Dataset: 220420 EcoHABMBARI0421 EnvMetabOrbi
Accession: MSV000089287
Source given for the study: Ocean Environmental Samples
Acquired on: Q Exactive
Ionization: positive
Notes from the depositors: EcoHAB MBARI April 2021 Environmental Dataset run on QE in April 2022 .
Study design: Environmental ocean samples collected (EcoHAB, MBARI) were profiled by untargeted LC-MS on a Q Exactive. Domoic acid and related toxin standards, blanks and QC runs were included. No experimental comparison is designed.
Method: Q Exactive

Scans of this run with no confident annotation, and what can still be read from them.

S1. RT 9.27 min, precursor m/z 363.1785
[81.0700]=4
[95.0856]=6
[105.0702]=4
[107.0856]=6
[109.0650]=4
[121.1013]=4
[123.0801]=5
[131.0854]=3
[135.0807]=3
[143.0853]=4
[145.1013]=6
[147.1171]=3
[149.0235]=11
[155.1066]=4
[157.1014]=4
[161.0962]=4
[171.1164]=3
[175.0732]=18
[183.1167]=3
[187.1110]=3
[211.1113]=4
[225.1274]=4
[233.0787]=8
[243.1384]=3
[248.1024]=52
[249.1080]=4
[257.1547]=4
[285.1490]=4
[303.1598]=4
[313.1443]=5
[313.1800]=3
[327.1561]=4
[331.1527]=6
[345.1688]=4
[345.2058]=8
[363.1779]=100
Precursor loses CH4O to 331.1527. Peaks explained: 233.0787 C11H14NaO4+, 175.0732 C9H12NaO2+, 149.0235 C8H5O3+. C18H28NaO6+; most likely C18H28O6 as [M+Na]+. No structure assigned. (p = 0.83)

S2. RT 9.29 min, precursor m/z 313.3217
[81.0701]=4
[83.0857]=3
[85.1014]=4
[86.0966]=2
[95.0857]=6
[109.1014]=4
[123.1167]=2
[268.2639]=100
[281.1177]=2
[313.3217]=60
Precursor loses C2H7N to 268.2639. Main product ions: 268.2639 C17H34NO+, 95.0857 C7H11+, 81.0701 C6H9+. [M+H]+ of C19H40N2O; probably N-[3-(dimethylamino)propyl]tetradecanamide, CCCCCCCCCCCCCC(=O)NCCCN(C)C or a near isomer. Class: Fatty Acyls. (p = 0.78).
Candidates for C19H40N2O [M+H]+, with the chance of each: 78% N-[3-(dimethylamino)propyl]tetradecanamide, CCCCCCCCCCCCCC(=O)NCCCN(C)C; 22% not listed

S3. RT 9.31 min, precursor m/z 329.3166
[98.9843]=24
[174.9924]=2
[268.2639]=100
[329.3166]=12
Tentatively N,N-dimethyl-3-(tetradecanoylamino)propan-1-amine oxide, CCCCCCCCCCCCCC(=O)NCCC[N+](C)(C)[O-] or a related isomer (C19H40N2O2, [M+H]+). Class: Fatty Acyls. (p = 0.57).
Candidates for C19H40N2O2 [M+H]+, with the chance of each: 57% N,N-dimethyl-3-(tetradecanoylamino)propan-1-amine oxide, CCCCCCCCCCCCCC(=O)NCCC[N+](C)(C)[O-]; 43% not listed

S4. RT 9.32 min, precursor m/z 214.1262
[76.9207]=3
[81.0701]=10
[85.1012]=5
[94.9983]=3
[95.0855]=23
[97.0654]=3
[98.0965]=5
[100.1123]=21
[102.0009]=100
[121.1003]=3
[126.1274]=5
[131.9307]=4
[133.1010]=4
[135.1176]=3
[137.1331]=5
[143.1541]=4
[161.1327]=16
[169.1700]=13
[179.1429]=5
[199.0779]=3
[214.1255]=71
Likely Octhilinone, CCCCCCCCn1sccc1=O (C11H19NOS, [M+H]+). (p = 0.85).
Candidates for C11H19NOS [M+H]+, with the chance of each: 85% Octhilinone, CCCCCCCCn1sccc1=O; 15% not listed

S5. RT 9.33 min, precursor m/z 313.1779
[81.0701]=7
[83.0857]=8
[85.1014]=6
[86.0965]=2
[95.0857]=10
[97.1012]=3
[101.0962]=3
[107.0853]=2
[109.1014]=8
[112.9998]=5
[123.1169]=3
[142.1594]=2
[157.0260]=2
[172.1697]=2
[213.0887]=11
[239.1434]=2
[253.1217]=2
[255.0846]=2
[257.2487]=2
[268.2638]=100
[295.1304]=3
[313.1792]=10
Small ions: 109.1014 C8H13+, 95.0857 C7H11+, 85.1014 C6H13+, 83.0857 C6H11+, 81.0701 C6H9+. No formula scored well. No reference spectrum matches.

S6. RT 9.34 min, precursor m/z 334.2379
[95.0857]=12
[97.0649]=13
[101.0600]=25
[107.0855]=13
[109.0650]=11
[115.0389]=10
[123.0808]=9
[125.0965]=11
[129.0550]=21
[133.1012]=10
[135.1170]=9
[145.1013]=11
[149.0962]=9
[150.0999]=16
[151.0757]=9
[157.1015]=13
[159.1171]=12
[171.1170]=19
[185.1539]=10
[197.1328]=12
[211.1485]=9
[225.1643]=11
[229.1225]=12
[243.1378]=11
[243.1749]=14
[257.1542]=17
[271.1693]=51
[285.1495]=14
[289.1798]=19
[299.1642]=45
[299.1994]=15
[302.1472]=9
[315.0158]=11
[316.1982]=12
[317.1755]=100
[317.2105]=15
Precursor loses NH3 to 317.2105, C2H7N to 289.1798, C3H9NO2 to 243.1749. Assigned ions: 289.1798 C18H25O3+, 271.1693 C18H23O2+, 129.0550 C6H9O3+, 101.0600 C5H9O2+. C20H32NO3+; most likely C20H28O3 as [M+NH4]+. No structure assigned. (p = 0.77)

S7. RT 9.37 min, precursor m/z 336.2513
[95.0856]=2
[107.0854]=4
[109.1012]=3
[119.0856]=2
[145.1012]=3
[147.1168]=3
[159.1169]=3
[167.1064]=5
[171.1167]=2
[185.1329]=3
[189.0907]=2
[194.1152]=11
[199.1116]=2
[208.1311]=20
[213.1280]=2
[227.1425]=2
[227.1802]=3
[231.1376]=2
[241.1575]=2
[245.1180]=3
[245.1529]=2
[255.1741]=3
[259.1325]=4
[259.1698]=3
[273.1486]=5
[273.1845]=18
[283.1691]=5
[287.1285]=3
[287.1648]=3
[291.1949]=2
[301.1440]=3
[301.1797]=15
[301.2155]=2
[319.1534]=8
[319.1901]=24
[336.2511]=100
Composition C18H35NNaO3+; not identified further. This ion alone may not settle the call.

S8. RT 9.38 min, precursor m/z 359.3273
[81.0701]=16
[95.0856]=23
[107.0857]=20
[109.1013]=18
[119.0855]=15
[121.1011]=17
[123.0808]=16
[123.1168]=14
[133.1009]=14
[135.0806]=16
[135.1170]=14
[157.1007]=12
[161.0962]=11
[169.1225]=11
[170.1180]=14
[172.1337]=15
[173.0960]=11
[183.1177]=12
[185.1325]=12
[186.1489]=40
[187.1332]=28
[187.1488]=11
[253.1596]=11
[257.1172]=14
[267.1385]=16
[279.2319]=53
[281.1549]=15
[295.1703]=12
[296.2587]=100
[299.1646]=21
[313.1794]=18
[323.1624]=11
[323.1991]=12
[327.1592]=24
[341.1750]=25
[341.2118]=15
Tentative composition C20H43N2O3+. The call may need more than this one scan. (p = 0.63)

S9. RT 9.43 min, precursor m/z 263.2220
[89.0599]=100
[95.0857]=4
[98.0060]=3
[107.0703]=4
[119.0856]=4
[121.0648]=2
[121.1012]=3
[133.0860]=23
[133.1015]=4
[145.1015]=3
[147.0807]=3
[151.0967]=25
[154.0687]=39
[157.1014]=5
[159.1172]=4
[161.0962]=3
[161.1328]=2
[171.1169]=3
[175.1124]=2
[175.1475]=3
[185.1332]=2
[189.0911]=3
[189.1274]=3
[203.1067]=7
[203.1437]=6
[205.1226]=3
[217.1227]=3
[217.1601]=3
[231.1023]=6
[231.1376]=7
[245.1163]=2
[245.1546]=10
Peaks explained: 151.0967 C6H15O4+, 133.1015 C10H13+, 107.0703 C4H11O3+. Tentatively 2-[2-(2-octoxyethoxy)ethoxy]ethanol, CCCCCCCCOCCOCCOCCO or a related isomer (C14H30O4, [M+H]+). Class: Organooxygen compounds. (p = 0.50).
Candidates for C14H30O4 [M+H]+, with the chance of each: 19% 2-[2-(2-octoxyethoxy)ethoxy]ethanol, CCCCCCCCOCCOCCOCCO; 81% not listed

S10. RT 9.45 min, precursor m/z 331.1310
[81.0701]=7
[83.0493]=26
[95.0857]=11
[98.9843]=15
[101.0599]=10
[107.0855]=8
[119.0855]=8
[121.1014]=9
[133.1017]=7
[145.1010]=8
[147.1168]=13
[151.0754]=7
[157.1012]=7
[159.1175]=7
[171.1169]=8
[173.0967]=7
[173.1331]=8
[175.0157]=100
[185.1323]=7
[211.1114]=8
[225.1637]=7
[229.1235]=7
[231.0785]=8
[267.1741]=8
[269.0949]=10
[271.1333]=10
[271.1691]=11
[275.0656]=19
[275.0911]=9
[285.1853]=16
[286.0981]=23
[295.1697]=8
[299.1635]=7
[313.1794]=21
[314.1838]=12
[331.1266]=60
Small ions: 173.1331 C13H17+, 171.1169 C13H15+, 147.1168 C11H15+, 121.1014 C9H13+, 119.0855 C9H11+, 101.0599 C5H9O2+, 95.0857 C7H11+, 83.0493 C5H7O+. Formula candidates: C15H24O6P+ (score 0.23, explains 56%). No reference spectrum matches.

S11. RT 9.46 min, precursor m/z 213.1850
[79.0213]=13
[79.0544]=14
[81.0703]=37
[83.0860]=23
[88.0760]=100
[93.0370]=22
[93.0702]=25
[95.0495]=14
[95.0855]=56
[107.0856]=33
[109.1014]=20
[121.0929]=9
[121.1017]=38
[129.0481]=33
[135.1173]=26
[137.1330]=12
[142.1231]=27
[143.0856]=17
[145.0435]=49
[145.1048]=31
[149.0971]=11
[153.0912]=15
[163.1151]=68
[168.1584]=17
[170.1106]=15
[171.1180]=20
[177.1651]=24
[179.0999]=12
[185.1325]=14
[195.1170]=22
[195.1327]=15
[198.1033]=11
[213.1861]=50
Precursor loses 2 H2O to 177.1651. Fragments: 107.0856 C8H11+, 95.0855 C7H11+, 81.0703 C6H9+. Composition C13H25O2+; not identified further.

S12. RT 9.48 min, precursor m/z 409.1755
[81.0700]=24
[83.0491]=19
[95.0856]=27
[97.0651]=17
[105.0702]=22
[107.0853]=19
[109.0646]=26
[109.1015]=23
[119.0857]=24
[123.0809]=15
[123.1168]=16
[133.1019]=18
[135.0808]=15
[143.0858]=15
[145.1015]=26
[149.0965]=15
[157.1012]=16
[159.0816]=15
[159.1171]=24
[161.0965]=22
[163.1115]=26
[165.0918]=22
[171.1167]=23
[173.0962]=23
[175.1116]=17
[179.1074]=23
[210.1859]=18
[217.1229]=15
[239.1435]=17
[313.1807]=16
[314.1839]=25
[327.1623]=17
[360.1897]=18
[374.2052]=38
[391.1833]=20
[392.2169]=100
Small ions: 163.1115 C11H15O+, 159.1171 C12H15+, 145.1015 C11H13+, 119.0857 C9H11+, 109.1015 C8H13+, 109.0646 C7H9O+, 95.0856 C7H11+, 81.0700 C6H9+. No formula scored well. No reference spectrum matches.

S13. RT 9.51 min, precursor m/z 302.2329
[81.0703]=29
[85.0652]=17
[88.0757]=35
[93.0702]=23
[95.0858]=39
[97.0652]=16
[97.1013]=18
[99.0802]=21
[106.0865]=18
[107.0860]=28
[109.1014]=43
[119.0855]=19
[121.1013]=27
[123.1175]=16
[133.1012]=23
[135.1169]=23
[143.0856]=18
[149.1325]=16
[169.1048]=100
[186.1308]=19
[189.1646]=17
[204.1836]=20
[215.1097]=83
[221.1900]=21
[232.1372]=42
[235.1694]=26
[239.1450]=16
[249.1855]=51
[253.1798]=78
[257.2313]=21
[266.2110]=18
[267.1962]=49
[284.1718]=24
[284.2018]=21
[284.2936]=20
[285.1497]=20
Precursor loses H2O + NH3 to 267.1962, 2 H2O to 266.2110. Composition C16H32NO4+; not identified further. (p = 0.98)

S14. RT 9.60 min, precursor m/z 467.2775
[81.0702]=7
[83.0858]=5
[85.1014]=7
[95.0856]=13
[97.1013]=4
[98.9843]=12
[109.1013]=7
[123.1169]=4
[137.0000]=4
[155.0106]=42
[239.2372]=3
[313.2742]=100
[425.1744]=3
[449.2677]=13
Precursor loses H2O to 449.2677. Main product ions: 449.2677 C22H42O7P+, 313.2742 C19H37O3+, 155.0106 C3H8O5P+, 95.0856 C7H11+. Tentative composition C22H44O8P+. (p = 0.68)

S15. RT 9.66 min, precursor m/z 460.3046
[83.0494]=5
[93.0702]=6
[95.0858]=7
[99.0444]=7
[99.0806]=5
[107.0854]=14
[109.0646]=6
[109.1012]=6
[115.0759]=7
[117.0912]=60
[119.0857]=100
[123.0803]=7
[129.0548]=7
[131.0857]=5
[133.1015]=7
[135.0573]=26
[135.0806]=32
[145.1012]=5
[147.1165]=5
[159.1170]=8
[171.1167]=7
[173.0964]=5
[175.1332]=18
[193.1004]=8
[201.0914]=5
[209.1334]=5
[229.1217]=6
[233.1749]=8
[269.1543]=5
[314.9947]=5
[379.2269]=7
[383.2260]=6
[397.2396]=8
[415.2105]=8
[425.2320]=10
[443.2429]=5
Small ions: 159.1170 C12H15+, 135.0806 C9H11O+, 129.0548 C6H9O3+, 119.0857 C9H11+, 117.0912 C6H13O2+, 115.0759 C6H11O2+, 107.0854 C8H11+, 95.0858 C7H11+. No formula scored well. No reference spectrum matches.

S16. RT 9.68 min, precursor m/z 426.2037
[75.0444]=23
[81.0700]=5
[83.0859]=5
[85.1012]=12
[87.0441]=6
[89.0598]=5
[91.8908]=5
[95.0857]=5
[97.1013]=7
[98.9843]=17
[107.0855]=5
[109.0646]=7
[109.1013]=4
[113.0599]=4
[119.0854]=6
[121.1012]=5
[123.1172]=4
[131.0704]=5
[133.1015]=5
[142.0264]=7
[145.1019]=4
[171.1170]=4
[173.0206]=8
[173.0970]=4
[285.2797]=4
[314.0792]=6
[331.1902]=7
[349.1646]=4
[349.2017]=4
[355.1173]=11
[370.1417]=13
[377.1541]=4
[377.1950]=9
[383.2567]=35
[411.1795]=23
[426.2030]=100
Precursor loses C4H8 to 370.1417. Small ions: 119.0854 C9H11+, 109.0646 C7H9O+, 97.1013 C7H13+, 95.0857 C7H11+, 87.0441 C4H7O2+, 85.1012 C6H13+, 81.0700 C6H9+, 75.0444 C3H7O2+. No formula scored well. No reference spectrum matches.
